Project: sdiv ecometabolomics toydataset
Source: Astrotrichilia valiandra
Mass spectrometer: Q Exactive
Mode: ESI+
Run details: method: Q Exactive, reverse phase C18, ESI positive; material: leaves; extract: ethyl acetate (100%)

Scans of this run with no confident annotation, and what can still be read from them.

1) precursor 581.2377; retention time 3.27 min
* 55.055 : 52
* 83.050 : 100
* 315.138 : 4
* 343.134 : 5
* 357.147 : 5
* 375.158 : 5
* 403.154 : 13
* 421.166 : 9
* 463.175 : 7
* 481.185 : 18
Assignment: Best ion formula, uncertain: C32H37O10+. (p = 0.79).
Ranked candidates for C32H36O10 [M+H]+: CC=C(C)C(=O)OC1C2(O)C=C3C4=CC(=O)OC(c5ccoc5)C4(C)CCC3C3(C)C(CC1(C)C3C(=O)C(=O)OC)O2 0.12; CC=C(C)C(=O)OC1C(=O)C=C2C3=CC(=O)OC(c4ccoc4)C3(C)CCC2C2(C)C(=O)CC1(C)C2C(O)C(=O)OC 0.08; other 0.80
Peaks: 463.175 C27H27O7+; 421.166 C25H25O6+; 403.154 C25H23O5+; 343.134 C23H19O3+; 83.050 C5H7O+; 55.055 C4H7+

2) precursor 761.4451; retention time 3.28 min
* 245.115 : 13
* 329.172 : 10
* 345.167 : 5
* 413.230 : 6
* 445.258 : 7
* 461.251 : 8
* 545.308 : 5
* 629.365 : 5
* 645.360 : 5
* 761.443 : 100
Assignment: Likely formula C40H66O12 ([M+Na]+, ion C40H66NaO12+). Another ion of the same compound would help confirm this. (p = 0.72).
Peaks: 761.443 C40H66NaO12+ precursor; 545.308 C29H46NaO8+; 461.251 C24H38NaO7+; 445.258 C24H38NaO6+; 413.230 C23H34NaO5+; 329.172 C18H26NaO4+; 245.115 C13H18NaO3+

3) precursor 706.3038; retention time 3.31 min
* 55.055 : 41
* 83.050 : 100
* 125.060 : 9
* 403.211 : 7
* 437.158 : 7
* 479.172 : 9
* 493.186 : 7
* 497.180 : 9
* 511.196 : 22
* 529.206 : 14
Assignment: Best ion formula, uncertain: C33H49NNaO14+. Another ion of the same compound would help confirm this. (p = 0.70).
Peaks: 529.206 C26H34NaO10+; 511.196 C26H32NaO9+; 497.180 C25H30NaO9+; 437.158 C23H26NaO7+; 125.060 C7H9O2+; 83.050 C5H7O+; 55.055 C4H7+

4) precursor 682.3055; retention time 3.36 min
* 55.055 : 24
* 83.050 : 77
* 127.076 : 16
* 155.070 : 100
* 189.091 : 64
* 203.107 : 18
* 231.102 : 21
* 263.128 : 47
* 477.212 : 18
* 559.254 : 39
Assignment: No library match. No confident formula. Low-mass fragments fit 83.050 C5H7O+.

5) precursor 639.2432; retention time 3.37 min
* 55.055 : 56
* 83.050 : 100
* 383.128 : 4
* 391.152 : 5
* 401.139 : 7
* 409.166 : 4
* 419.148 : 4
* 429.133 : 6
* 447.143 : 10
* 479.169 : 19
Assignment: Likely formula C32H40O12 ([M+Na]+, ion C32H40NaO12+). Another ion of the same compound would help confirm this. (p = 0.86).
Peaks: 447.143 C24H24NaO7+; 429.133 C24H22NaO6+; 419.148 C23H24NaO6+; 401.139 C23H22NaO5+; 391.152 C22H24NaO5+; 383.128 C23H20NaO4+; 83.050 C5H7O+; 55.055 C4H7+

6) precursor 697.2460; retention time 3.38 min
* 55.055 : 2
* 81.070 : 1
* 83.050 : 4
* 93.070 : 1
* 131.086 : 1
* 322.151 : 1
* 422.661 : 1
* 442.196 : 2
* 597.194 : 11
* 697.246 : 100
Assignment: Likely formula C34H42O14 ([M+Na]+, ion C34H42NaO14+). Likely class: Prenol lipids. Another ion of the same compound would help confirm this. (p = 0.84).
Peaks: 697.246 C34H42NaO14+ precursor; 597.194 C29H34NaO12+; 442.196 C23H31NaO7+•; 131.086 C10H11+; 93.070 C7H9+; 83.050 C5H7O+; 81.070 C6H9+; 55.055 C4H7+

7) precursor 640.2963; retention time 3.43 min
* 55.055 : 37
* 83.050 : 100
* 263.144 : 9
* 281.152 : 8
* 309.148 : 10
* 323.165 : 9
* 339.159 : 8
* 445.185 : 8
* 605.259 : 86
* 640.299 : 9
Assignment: Best ion formula, uncertain: C31H46NO13+. (p = 0.77).
Peaks: 640.299 C31H46NO13+ precursor; 605.259 C31H41O12+ (loss of H2O + NH3); 339.159 C21H23O4+; 323.165 C21H23O3+; 309.148 C20H21O3+; 263.144 C19H19O+; 83.050 C5H7O+; 55.055 C4H7+

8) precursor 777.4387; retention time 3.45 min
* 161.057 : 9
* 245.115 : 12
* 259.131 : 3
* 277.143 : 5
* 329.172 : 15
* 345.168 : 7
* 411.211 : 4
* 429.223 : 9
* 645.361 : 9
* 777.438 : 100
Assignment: Likely formula C40H66O13 ([M+Na]+, ion C40H66NaO13+). Another ion of the same compound would help confirm this. (p = 0.75).
Peaks: 777.438 C40H66NaO13+ precursor; 645.361 C34H54NaO10+; 345.168 C18H26NaO5+; 329.172 C18H26NaO4+; 277.143 C14H22NaO4+; 259.131 C14H20NaO3+; 245.115 C13H18NaO3+; 161.057 C8H10NaO2+

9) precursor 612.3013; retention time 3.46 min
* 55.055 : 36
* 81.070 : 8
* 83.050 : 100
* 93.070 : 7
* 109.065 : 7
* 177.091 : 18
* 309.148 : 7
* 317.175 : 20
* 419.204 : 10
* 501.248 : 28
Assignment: Best ion formula, uncertain: C30H46NO12+. (p = 0.89).
Peaks: 501.248 C28H37O8+; 317.175 C19H25O4+; 309.148 C20H21O3+; 177.091 C11H13O2+; 109.065 C7H9O+; 93.070 C7H9+; 83.050 C5H7O+; 81.070 C6H9+; 55.055 C4H7+

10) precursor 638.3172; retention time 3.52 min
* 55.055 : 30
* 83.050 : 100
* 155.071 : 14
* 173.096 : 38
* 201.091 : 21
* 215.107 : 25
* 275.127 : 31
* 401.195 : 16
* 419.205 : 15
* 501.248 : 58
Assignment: Best ion formula, uncertain: C32H48NO12+. (p = 0.80).
Peaks: 501.248 C28H37O8+; 275.127 C16H19O4+; 215.107 C14H15O2+; 201.091 C13H13O2+; 173.096 C12H13O+; 155.071 C8H11O3+; 83.050 C5H7O+; 55.055 C4H7+

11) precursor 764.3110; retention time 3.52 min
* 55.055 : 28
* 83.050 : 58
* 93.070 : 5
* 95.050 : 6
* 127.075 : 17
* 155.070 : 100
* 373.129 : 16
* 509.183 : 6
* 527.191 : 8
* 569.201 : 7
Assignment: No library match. No confident formula. Low-mass fragments fit 95.050 C6H7O+, 93.070 C7H9+, 83.050 C5H7O+.

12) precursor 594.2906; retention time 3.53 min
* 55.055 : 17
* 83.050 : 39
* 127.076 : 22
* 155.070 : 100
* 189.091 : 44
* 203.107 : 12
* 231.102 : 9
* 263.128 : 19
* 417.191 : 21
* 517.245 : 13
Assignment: Best ion formula, uncertain: C30H44NO11+. (p = 0.65).
Peaks: 517.245 C28H37O9+ (loss of C2H7NO2); 417.191 C23H29O7+; 263.128 C15H19O4+; 231.102 C14H15O3+; 203.107 C13H15O2+; 189.091 C12H13O2+; 155.070 C8H11O3+; 127.076 C7H11O2+; 83.050 C5H7O+; 55.055 C4H7+

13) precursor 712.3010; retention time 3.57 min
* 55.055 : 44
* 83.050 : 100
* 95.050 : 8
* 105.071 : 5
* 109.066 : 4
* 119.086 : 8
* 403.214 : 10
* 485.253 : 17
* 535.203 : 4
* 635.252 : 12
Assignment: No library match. No confident formula. Low-mass fragments fit 119.086 C9H11+, 95.050 C6H7O+, 83.050 C5H7O+.

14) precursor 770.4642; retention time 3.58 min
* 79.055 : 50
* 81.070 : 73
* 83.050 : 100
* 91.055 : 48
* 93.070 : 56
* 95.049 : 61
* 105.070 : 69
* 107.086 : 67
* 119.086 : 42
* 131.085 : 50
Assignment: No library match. No confident formula. Low-mass fragments fit 131.085 C10H11+, 119.086 C9H11+, 107.086 C8H11+, 105.070 C8H9+, 95.049 C6H7O+, 93.070 C7H9+, 91.055 C7H7+, 83.050 C5H7O+, 81.070 C6H9+, 79.055 C6H7+. Commonly read as 91.055 (benzyl or tropylium), though other structures fit.

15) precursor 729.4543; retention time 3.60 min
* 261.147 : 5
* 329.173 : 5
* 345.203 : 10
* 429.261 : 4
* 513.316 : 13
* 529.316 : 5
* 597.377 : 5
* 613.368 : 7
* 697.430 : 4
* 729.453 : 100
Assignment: Likely formula C40H66O10 ([M+Na]+, ion C40H66NaO10+). Another ion of the same compound would help confirm this. (p = 0.75).
Peaks: 729.453 C40H66NaO10+ precursor; 697.430 C39H62NaO9+ (loss of CH4O); 597.377 C34H54NaO7+; 429.261 C24H38NaO5+; 329.173 C18H26NaO4+; 261.147 C14H22NaO3+

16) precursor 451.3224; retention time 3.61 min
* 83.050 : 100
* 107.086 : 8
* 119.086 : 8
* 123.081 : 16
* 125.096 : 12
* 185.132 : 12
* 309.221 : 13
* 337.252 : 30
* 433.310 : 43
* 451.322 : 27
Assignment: Best ion formula, uncertain: C30H43O3+. (p = 0.76).
Peaks: 451.322 C30H43O3+ precursor; 433.310 C30H41O2+ (loss of H2O); 309.221 C22H29O+; 185.132 C14H17+; 125.096 C8H13O+; 123.081 C8H11O+; 119.086 C9H11+; 107.086 C8H11+; 83.050 C5H7O+

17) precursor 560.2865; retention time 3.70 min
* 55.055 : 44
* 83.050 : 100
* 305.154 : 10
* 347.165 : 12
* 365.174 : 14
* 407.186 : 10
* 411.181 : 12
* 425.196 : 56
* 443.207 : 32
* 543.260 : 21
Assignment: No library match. No confident formula. Losses from the precursor: NH3 to 543.260. Low-mass fragments fit 83.050 C5H7O+.

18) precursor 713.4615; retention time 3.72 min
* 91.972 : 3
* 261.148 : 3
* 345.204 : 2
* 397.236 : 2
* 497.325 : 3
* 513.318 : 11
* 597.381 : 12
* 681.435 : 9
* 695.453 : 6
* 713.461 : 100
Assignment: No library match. No confident formula. Losses from the precursor: H2O to 695.453, CH4O to 681.435.

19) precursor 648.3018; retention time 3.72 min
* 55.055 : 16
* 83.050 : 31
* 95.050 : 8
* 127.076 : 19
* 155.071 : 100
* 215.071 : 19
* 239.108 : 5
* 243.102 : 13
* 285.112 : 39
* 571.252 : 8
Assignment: Best ion formula, uncertain: C33H46NO12+. (p = 0.62).
Peaks: 285.112 C17H17O4+; 243.102 C15H15O3+; 239.108 C16H15O2+; 215.071 C13H11O3+; 155.071 C8H11O3+; 127.076 C7H11O2+; 95.050 C6H7O+; 83.050 C5H7O+; 55.055 C4H7+

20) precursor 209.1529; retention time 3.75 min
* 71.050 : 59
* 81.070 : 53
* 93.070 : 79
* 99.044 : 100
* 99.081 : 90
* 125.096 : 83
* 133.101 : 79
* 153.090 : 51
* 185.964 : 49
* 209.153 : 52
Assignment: Likely formula C13H20O2 ([M+H]+, ion C13H21O2+). (p = 0.77).
Ranked candidates for C13H20O2 [M+H]+: CC(=O)C=CC12OC1(C)CCCC2(C)C 0.11; 3,5,5-trimethyl-4-(3-oxobutyl)cyclohex-2-en-1-one, CC(=O)CCC1C(C)=CC(=O)CC1(C)C 0.09; other 0.80
Peaks: 209.153 C13H21O2+ precursor; 133.101 C10H13+ (loss of C3H8O2); 125.096 C8H13O+ (loss of C5H8O); 99.081 C6H11O+; 99.044 C5H7O2+; 93.070 C7H9+; 81.070 C6H9+; 71.050 C4H7O+

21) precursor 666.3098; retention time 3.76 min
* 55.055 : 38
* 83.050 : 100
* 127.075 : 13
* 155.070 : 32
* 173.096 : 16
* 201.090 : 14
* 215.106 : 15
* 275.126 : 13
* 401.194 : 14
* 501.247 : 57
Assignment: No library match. No confident formula. Low-mass fragments fit 83.050 C5H7O+, 55.055 C4H7+.

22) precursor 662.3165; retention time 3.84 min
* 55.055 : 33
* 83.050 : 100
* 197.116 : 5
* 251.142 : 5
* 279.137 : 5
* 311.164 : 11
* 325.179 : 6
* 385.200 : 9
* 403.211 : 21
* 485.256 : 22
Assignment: Best ion formula, uncertain: C34H48NO12+. (p = 0.55).
Peaks: 485.256 C28H37O7+; 403.211 C23H31O6+; 311.164 C20H23O3+; 83.050 C5H7O+; 55.055 C4H7+

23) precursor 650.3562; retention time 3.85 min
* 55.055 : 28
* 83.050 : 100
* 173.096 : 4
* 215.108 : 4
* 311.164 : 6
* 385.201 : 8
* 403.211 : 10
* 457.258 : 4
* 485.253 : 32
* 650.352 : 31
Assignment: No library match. No confident formula. Low-mass fragments fit 83.050 C5H7O+, 55.055 C4H7+.

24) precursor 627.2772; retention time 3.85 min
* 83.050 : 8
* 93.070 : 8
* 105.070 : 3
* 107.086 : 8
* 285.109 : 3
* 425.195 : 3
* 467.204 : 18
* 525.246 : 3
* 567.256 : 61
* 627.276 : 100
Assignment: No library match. Candidate ion formulas, none certain: C29H43N2O13+ (score 0.17, explains 97%). Low-mass fragments fit 107.086 C8H11+, 105.070 C8H9+, 93.070 C7H9+, 83.050 C5H7O+.

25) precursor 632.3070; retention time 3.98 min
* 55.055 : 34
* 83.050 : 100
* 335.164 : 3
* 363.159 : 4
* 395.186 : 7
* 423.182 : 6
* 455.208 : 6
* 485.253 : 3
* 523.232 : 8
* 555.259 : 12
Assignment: Best ion formula, uncertain: C33H46NO11+. (p = 0.80).
Peaks: 555.259 C31H39O9+ (loss of C2H7NO2); 523.232 C30H35O8+; 455.208 C26H31O7+; 423.182 C25H27O6+; 395.186 C24H27O5+; 83.050 C5H7O+; 55.055 C4H7+

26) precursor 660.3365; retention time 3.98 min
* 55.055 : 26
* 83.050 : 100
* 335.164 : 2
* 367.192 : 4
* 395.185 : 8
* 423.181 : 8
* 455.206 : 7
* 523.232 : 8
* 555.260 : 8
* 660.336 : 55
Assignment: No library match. No confident formula. Low-mass fragments fit 83.050 C5H7O+, 55.055 C4H7+.

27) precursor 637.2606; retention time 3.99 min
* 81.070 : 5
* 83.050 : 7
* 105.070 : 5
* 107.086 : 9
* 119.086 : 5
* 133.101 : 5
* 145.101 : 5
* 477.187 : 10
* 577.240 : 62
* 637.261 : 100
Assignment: Best ion formula, uncertain: C33H42NaO11+.

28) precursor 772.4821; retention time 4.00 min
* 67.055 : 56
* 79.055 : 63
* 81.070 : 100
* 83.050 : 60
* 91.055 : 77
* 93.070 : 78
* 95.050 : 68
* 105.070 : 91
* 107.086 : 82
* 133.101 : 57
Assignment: Likely formula C40H66O13 ([M+NH4]+, ion C40H70NO13+). (p = 0.84).
Ranked candidates for C40H66O13 [M+NH4]+: Laidlomycin propionate, CCC(=O)OCC1(O)OC(C2CC(C)C(C3(C)CCC(C4(C)CCC5(CC(O)C(C)C(C(C)C(OC(=O)CC)C(C)C(=O)O)O5)O4)O3)O2)C(C)CC1C 0.47; COC1CC(CC2CCC(C)C(C(C)C(=O)O)O2)OC2(OC(C)(C3CCC(C)(C4OC(C5OC(C)(O)C(C)C(O)C5C)CC4C(=O)O)O3)CC2C)C1C 0.05; Grisorixin G1, COC1CC(CC2CCC(C)C(C(C)C(=O)O)O2)OC2(OC(C)(C3CCC(C)(C4OC(C5OC(C)(O)C(C)CC5C(=O)O)CC4CO)O3)CC2C)C1C 0.05; COC1CC(CC2CCC(C)C(C(C)C(=O)O)O2)OC2(OC(C)(C3CCC(C)(C4OC(C5OC(C)(O)C(C)(O)CC5C(=O)O)CC4C)O3)CC2C)C1C 0.04; CCC(=O)OC1CC2(CCC(C)(C3CCC(C)(C4OC(C5OC(O)(CO)C(C)CC5C)CC4C)O3)O2)OC(C(C)C(OC(=O)CC)C(C)C(=O)O)C1C 0.03; other 0.36
Peaks: 133.101 C10H13+; 107.086 C8H11+; 105.070 C8H9+; 95.050 C6H7O+; 93.070 C7H9+; 91.055 C7H7+; 83.050 C5H7O+; 81.070 C6H9+; 79.055 C6H7+; 67.055 C5H7+

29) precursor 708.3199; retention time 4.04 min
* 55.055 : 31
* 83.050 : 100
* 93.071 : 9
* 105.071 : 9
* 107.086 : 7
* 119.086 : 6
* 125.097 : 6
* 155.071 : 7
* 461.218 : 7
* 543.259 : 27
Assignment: [M+NH4]+ of C35H46O14; a weak lead is C=C1C(OC(C)=O)C(OC(=O)C(C)=CC)C(=O)C(C)(C)C=CC(C)C(=O)C2(OC(C)=O)CC(C)(OC(C)=O)C(OC(C)=O)C2C1OC(C)=O or something close to it. (p = 0.51).
Ranked candidates for C35H46O14 [M+NH4]+: C=C1C(OC(C)=O)C(OC(=O)C(C)=CC)C(=O)C(C)(C)C=CC(C)C(=O)C2(OC(C)=O)CC(C)(OC(C)=O)C(OC(C)=O)C2C1OC(C)=O 0.11; other 0.89
Peaks: 543.259 C30H39O9+; 461.218 C25H33O8+; 155.071 C8H11O3+; 125.097 C8H13O+; 119.086 C9H11+; 107.086 C8H11+; 105.071 C8H9+; 93.071 C7H9+; 83.050 C5H7O+; 55.055 C4H7+

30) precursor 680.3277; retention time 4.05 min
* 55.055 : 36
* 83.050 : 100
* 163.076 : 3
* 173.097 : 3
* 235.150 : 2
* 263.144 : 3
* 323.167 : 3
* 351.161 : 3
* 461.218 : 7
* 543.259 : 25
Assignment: Best ion formula, uncertain: C34H50NO13+. (p = 0.68).
Peaks: 543.259 C30H39O9+; 461.218 C25H33O8+; 83.050 C5H7O+; 55.055 C4H7+

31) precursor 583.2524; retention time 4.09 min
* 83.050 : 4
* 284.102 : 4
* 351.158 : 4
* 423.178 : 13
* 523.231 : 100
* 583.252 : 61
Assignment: Best ion formula, uncertain: C30H40NaO10+. (p = 0.65).
Peaks: 583.252 C30H40NaO10+ precursor; 523.231 C28H36NaO8+ (loss of C2H4O2); 423.178 C23H28NaO6+

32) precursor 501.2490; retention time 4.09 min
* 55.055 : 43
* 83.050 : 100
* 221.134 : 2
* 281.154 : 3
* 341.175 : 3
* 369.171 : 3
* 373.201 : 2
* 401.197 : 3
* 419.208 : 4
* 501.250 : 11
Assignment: Likely formula C28H36O8 ([M+H]+, ion C28H37O8+). (p = 0.79).
Ranked candidates for C28H36O8 [M+H]+: Angeloylgomisin H, CC=C(C)C(=O)Oc1c(OC)c(OC)cc2c1-c1c(cc(OC)c(OC)c1OC)CC(C)(O)C(C)C2 0.24; CC=C(C)C(=O)Oc1c(OC)c(OC)cc2c1-c1c(cc(OC)c(OC)c1OC)C(O)C(C)C(C)C2 0.04; other 0.72
Peaks: 501.250 C28H37O8+ precursor; 83.050 C5H7O+; 55.055 C4H7+

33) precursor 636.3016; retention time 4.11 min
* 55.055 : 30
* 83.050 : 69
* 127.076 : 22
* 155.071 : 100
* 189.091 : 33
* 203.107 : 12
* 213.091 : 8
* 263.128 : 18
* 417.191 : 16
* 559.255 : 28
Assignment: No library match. Candidate ion formulas, none certain: C32H46NO12+ (score 0.47, explains 90%). Low-mass fragments fit 127.076 C7H11O2+, 83.050 C5H7O+.

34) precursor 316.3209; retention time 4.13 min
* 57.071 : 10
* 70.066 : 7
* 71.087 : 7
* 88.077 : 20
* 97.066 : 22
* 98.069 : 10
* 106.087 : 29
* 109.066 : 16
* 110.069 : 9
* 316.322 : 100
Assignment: Ion formula C19H42NO2+; adduct and structure open. A better scan would help confirm this. (p = 0.98).
Peaks: 316.322 C19H42NO2+ precursor; 97.066 C6H9O+; 71.087 C5H11+; 57.071 C4H9+
